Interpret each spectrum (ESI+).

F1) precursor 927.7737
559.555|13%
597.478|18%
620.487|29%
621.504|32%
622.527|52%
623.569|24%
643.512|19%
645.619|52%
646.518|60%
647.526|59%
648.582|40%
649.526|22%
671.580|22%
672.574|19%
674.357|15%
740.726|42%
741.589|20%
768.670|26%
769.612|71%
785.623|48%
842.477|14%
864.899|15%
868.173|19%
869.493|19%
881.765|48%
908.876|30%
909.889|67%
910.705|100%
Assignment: Best ion formula, uncertain: C57H103N2O7+. This ion alone may not settle the call. Retention 26.4 min.

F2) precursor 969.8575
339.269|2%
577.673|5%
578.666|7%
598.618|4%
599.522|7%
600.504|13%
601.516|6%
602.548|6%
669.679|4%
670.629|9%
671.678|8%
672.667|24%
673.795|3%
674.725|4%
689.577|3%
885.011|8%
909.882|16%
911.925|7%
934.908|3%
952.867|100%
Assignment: Best ion formula, uncertain: C61H113N2O6+. This ion alone may not settle the call. Retention 28.3 min.

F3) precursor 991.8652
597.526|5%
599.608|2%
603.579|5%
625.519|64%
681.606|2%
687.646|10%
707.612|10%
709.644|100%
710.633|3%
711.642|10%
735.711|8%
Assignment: Best ion formula, uncertain: C63H116NaO6+. Retention 29.9 min.
Peak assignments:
m/z 709.644 C46H86NaO3+
m/z 687.646 C42H87O6+
m/z 625.519 C41H69O4+

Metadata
Organism: Homo sapiens
Mass spectrometer: LTQ Velos ETD
Material: blood plasma
Clinical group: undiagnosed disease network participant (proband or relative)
Method: LC-MS/MS lipidomics, positive mode
Study: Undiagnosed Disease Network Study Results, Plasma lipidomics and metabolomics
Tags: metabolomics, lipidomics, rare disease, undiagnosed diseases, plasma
